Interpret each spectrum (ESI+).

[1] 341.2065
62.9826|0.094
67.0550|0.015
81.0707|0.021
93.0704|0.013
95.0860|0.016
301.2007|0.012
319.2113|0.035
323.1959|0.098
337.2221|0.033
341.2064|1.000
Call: Tentative composition C17H29N2O5+. The call may need more than this one scan. Confidence 0.59. Collision energy 27.5.
Assigned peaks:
- 341.2064: C17H29N2O5+ precursor
- 323.1959: C17H27N2O4+ (loss of H2O)
- 301.2007: C16H29O5+ (loss of CN2)
- 95.0860: C7H11+
- 93.0704: C7H9+
- 81.0707: C6H9+
- 67.0550: C5H7+

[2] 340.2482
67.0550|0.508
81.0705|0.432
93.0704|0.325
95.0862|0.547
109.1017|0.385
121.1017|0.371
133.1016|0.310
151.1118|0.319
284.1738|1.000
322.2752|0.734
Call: The ion is C19H34NO4+. Confidence 1.00. Collision energy 27.5.
Assigned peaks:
- 151.1118: C10H15O+
- 133.1016: C10H13+
- 121.1017: C9H13+
- 109.1017: C8H13+
- 95.0862: C7H11+
- 93.0704: C7H9+
- 81.0705: C6H9+
- 67.0550: C5H7+

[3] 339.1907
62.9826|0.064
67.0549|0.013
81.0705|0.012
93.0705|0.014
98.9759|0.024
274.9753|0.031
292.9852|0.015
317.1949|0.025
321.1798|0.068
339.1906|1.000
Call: Mass differences fit H2O to 321.1798. By mass alone: 93.0705 C7H9+, 81.0705 C6H9+. Collision energy 27.5.

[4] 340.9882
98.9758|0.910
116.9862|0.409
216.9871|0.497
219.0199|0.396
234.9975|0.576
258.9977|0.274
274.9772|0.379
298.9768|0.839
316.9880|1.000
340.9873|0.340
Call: Reads as inorganic or metal-containing ion. Confidence 0.80. Collision energy 27.5.

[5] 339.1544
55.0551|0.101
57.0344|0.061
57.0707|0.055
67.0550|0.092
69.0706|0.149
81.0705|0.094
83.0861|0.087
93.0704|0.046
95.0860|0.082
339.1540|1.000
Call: By mass alone: 95.0860 C7H11+, 93.0704 C7H9+, 83.0861 C6H11+. Collision energy 27.5.

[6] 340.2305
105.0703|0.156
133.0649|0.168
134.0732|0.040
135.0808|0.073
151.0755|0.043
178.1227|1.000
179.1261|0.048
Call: C19H34NO2S+; most likely C19H33NO2S as [M+H]+. No structure assigned. Confidence 0.81. Collision energy 27.5.
Assigned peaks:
- 178.1227: C11H16NO+
- 151.0755: C9H11O2+
- 135.0808: C9H11O+
- 133.0649: C9H9O+
- 105.0703: C8H9+

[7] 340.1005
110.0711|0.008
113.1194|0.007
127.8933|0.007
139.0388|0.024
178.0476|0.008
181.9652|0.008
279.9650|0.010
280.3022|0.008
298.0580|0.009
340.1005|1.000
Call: Mass differences fit C6H10O5 to 178.0476. By mass alone: 139.0388 C7H7O3+, 110.0711 C5H8N3+. Collision energy 27.5.

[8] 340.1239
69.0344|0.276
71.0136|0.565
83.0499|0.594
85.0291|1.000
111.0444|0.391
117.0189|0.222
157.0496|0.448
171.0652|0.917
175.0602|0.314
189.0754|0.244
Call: C12H22NO10+; most likely C12H18O10 as [M+NH4]+. No structure assigned. Confidence 0.74. Collision energy 27.5.
Structure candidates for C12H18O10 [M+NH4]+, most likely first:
- Lepidimoic acid, CC1OC(O)C(OC2OC(C(=O)O)=CC(O)C2O)C(O)C1O, p=0.17
- CC(O)C(O)C(O)C(C=O)OC1OC(C(=O)O)=CC(O)C1O, p=0.03
- other, p=0.80
Assigned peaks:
- 189.0754: C8H13O5+
- 175.0602: C7H11O5+
- 171.0652: C8H11O4+
- 157.0496: C7H9O4+
- 117.0189: C4H5O4+
- 111.0444: C6H7O2+
- 85.0291: C4H5O2+
- 83.0499: C5H7O+
- 71.0136: C3H3O2+
- 69.0344: C4H5O+

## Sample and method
Source given for the study: Ardisia japonica
Acquired on: Q Exactive
Study: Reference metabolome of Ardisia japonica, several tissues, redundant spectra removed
